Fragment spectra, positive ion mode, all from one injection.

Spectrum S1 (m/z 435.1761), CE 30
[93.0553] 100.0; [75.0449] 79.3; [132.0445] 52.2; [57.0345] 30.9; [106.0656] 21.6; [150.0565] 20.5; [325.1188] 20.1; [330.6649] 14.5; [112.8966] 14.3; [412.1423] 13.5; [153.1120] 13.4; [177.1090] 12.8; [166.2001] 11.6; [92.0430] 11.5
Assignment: Tentative composition C21H27N2O8+. This ion alone may not settle the call. Eluted at 26.4 min.
Peak assignments: 57.0345 = C3H5O+; 75.0449 = C3H7O2+; 93.0553 = C3H9O3+; 106.0656 = C7H8N+; 132.0445 = C8H6NO+; 325.1188 = C18H17N2O4+

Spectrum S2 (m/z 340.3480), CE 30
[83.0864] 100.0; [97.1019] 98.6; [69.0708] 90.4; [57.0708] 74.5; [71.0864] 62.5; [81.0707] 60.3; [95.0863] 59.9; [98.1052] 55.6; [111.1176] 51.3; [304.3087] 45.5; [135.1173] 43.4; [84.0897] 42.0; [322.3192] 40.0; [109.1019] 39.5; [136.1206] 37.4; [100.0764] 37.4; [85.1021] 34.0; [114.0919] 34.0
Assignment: Not annotated. Eluted at 25.9 min.

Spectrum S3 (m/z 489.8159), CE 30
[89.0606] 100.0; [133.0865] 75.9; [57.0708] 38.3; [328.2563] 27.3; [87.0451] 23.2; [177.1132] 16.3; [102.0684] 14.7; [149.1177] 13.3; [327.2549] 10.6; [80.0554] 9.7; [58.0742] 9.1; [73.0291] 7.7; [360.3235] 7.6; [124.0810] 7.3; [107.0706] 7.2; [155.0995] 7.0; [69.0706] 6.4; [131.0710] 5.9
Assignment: No confident match or formula. The spectrum may be mixed. Eluted at 26.0 min.

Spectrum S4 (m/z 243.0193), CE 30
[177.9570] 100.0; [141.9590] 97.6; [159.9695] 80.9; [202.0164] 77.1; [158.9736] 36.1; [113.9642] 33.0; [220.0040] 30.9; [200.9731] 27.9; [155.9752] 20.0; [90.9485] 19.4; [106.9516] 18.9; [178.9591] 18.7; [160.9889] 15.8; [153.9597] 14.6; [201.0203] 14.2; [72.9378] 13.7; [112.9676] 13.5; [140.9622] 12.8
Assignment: Likely inorganic or metal-containing ion. Eluted at 26.2 min.

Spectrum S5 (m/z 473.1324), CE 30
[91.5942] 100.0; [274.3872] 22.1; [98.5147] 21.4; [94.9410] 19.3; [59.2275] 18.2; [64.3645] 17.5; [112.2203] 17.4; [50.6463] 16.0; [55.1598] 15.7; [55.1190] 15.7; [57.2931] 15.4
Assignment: Ion formula C21H26KN2O8+; adduct and structure open. This ion alone may not settle the call. Some main peaks are unassigned, so the spectrum may be mixed. Eluted at 26.3 min.

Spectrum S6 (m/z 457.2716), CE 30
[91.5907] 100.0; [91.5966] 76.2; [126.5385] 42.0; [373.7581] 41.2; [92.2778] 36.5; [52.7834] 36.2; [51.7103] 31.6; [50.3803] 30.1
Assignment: Tentative composition C26H42KO4+. This ion alone may not settle the call. Eluted at 26.2 min.

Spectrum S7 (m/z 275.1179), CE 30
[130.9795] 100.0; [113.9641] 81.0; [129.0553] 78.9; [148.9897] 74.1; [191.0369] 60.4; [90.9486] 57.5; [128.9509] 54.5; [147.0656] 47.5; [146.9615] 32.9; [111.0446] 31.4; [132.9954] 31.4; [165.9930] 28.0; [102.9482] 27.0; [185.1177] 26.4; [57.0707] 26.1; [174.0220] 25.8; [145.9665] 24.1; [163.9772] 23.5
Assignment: Reads as iron adduct ion (FeC11H25NO3+). Eluted at 26.3 min.

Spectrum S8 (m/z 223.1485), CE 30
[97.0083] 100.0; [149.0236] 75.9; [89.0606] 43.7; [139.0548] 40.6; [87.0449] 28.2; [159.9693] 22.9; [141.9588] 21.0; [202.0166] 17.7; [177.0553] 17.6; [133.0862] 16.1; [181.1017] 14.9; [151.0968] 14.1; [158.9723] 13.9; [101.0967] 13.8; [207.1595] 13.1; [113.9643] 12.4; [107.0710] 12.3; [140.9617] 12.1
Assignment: Losses from the precursor: C3H6 to 181.1017. Eluted at 26.2 min.

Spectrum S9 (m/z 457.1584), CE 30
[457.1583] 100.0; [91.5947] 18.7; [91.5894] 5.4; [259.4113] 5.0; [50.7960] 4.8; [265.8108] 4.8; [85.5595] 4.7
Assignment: Tentative composition C21H26N2NaO8+. This ion alone may not settle the call. The spectrum may be mixed. Eluted at 26.2 min.

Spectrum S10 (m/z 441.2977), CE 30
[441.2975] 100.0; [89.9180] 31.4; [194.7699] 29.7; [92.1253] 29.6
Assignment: Ion formula C26H42NaO4+; adduct and structure open. This ion alone may not settle the call. Eluted at 26.0 min.

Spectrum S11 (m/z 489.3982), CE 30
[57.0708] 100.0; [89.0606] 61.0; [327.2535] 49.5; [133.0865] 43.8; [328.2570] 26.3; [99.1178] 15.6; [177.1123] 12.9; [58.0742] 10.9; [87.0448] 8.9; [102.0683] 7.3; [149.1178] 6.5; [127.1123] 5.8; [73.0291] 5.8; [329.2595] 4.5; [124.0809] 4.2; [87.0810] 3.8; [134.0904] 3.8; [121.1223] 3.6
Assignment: No annotation. The spectrum may be mixed. Eluted at 25.9 min.

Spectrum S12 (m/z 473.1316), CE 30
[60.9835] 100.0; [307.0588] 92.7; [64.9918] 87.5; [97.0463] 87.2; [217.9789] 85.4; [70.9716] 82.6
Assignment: Tentative composition C21H26KN2O8+. This ion alone may not settle the call. Some main peaks are unassigned, so the spectrum may be mixed. Eluted at 26.0 min.

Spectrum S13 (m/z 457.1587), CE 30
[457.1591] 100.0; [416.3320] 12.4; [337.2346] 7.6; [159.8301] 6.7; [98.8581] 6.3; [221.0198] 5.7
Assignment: Tentative composition C21H26N2NaO8+. This ion alone may not settle the call. The spectrum may be mixed. Eluted at 25.9 min.

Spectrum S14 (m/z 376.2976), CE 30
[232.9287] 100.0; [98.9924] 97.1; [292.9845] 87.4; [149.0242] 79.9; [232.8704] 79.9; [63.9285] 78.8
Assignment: Ion formula C22H43KNO+; adduct and structure open. This ion alone may not settle the call. Some main peaks are unassigned, so the spectrum may be mixed. Eluted at 25.9 min.

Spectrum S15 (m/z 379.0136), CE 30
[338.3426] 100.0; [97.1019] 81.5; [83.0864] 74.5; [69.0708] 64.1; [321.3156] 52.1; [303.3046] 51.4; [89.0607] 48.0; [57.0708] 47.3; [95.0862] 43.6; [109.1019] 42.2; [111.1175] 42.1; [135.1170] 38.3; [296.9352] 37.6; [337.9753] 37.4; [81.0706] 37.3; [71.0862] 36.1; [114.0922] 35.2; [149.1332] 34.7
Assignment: Likely inorganic or metal-containing ion. A better scan would help confirm this. Eluted at 25.9 min.

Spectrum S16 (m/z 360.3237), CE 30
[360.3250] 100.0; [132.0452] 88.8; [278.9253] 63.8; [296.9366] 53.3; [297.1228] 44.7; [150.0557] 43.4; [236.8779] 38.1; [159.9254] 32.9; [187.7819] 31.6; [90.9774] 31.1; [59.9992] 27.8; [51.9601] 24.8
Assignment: Ion formula C22H43NNaO+; adduct and structure open. This ion alone may not settle the call. Some main peaks are unassigned, so the spectrum may be mixed. Eluted at 26.0 min.

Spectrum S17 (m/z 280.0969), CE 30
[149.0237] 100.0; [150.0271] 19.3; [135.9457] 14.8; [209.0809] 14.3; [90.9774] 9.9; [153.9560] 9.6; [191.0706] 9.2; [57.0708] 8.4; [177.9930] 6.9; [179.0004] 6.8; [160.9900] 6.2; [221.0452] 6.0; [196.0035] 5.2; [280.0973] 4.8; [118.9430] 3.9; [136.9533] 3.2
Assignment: Formula candidates: C17H14NO3+ (score 0.48, explains 32%). Eluted at 26.1 min.

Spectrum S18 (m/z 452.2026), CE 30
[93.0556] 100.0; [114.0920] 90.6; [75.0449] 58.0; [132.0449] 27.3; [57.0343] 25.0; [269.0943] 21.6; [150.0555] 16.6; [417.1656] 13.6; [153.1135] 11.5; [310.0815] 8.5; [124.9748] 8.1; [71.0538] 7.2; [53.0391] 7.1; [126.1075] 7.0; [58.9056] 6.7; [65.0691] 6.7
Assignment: Likely formula C21H26N2O8 ([M+NH4]+, ion C21H30N3O8+). A better scan would help confirm this. Eluted at 26.0 min.
Peak assignments: 53.0391 = C4H5+; 57.0343 = C3H5O+; 75.0449 = C3H7O2+; 93.0556 = C3H9O3+; 114.0920 = C6H12NO+; 132.0449 = C8H6NO+; 150.0555 = C8H8NO2+
Ranked candidates for C21H26N2O8 [M+NH4]+: 0.17 O=C(Nc1ccc(Cc2ccc(NC(=O)OCC(O)CO)cc2)cc1)OCC(O)CO (in silico); 0.05 O=C(Nc1ccc(Cc2ccc(NC(=O)OC(CO)CO)cc2)cc1)OC(CO)CO; 0.78 none of these

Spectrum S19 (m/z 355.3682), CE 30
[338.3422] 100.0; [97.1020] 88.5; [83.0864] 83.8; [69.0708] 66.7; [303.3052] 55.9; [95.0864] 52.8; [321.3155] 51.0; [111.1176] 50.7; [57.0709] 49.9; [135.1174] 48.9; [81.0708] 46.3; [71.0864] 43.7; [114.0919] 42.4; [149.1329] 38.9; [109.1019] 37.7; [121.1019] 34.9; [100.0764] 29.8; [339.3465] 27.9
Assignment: Tentatively the lipid FA 22:1 amide (C22H43NO, [M+NH4]+). Eluted at 25.9 min.
Peak assignments: 57.0709 = C4H9+; 69.0708 = C5H9+; 71.0864 = C5H11+; 81.0708 = C6H9+; 83.0864 = C6H11+; 95.0864 = C7H11+; 97.1020 = C7H13+; 100.0764 = C5H10NO+; 109.1019 = C8H13+; 111.1176 = C8H15+; 114.0919 = C6H12NO+; 121.1019 = C9H13+; 135.1174 = C10H15+; 149.1329 = C11H17+; 338.3422 = C22H44NO+ loss of NH3

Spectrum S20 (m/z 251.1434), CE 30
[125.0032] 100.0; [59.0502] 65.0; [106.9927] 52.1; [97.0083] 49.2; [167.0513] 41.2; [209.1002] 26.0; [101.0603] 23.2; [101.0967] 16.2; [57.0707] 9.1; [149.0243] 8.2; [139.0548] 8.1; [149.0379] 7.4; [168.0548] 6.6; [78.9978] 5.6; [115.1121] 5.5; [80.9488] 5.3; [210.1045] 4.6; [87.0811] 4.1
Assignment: No confident match or formula. The spectrum may be mixed. Eluted at 26.1 min.

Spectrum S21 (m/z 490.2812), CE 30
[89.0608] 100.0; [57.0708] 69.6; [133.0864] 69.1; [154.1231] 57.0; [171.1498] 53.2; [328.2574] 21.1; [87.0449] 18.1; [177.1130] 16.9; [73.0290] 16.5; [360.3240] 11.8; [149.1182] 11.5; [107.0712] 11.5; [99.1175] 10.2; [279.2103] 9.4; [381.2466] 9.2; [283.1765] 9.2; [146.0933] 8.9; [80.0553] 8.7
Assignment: Unknown. The spectrum may be mixed. Eluted at 26.0 min.

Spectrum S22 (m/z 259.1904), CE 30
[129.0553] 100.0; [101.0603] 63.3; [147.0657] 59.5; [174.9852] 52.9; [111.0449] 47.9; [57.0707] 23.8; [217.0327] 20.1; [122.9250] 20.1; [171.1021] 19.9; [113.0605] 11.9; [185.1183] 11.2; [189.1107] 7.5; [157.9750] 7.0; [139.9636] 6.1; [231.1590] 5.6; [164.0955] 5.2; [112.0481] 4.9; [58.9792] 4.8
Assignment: Tentatively dibutyladipate, CCCCOC(=O)CCCCC(=O)OCCCC (C14H26O4, [M+H]+). Eluted at 26.0 min.
Peak assignments: 57.0707 = C4H9+; 101.0603 = C5H9O2+; 111.0449 = C6H7O2+; 113.0605 = C6H9O2+; 129.0553 = C6H9O3+; 147.0657 = C6H11O4+; 171.1021 = C9H15O3+ loss of C5H12O; 185.1183 = C10H17O3+ loss of C4H10O; 231.1590 = C12H23O4+ loss of C2H4
Ranked candidates for C14H26O4 [M+H]+: 0.55 dibutyladipate, CCCCOC(=O)CCCCC(=O)OCCCC; 0.19 Diisobutyl adipate, CC(C)COC(=O)CCCCC(=O)OCC(C)C; 0.26 none of these

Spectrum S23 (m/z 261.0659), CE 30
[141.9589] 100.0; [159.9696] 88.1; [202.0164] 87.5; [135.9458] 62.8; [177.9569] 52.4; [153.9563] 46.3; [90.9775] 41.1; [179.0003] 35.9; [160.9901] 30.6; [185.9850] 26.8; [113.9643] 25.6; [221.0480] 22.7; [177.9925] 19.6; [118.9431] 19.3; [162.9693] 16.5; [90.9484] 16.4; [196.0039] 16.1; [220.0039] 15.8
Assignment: Reads as iron adduct ion (FeC9H19NO4+). Eluted at 26.1 min.

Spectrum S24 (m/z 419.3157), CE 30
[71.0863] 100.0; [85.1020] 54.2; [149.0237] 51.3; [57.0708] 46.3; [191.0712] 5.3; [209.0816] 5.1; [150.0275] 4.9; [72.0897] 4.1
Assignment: Likely formula C26H42O4 ([M+H]+, ion C26H43O4+). Eluted at 26.1 min.
Peak assignments: 57.0708 = C4H9+; 71.0863 = C5H11+; 85.1020 = C6H13+; 149.0237 = C8H5O3+; 191.0712 = C11H11O3+; 209.0816 = C11H13O4+
Ranked candidates for C26H42O4 [M+H]+: 0.30 Diisononyl phthalate, CC(C)CCCCCCOC(=O)c1ccccc1C(=O)OCCCCCCC(C)C; 0.05 Bis(3,5,5-trimethylhexyl) phthalate, CC(CCOC(=O)c1ccccc1C(=O)OCCC(C)CC(C)(C)C)CC(C)(C)C; 0.03 bis(2,4-dimethylheptyl) benzene-1,2-dicarboxylate, CCCC(C)CC(C)COC(=O)c1ccccc1C(=O)OCC(C)CC(C)CCC; 0.62 none of these

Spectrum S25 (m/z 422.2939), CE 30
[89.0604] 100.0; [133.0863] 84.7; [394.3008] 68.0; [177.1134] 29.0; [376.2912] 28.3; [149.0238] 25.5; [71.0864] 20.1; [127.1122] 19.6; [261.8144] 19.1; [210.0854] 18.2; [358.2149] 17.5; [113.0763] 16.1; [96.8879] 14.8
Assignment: Losses from the precursor: CO to 394.3008. Formula candidates: C21H44NO5S+ (score 0.28, explains 51%). Eluted at 25.9 min.

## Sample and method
Study organism: Reticulitermes speratus
Acquired on: Q Exactive
This injection: tissue: Soldier midgut content; organism: Reticulitermes speratus; isolate: SMC_MT548
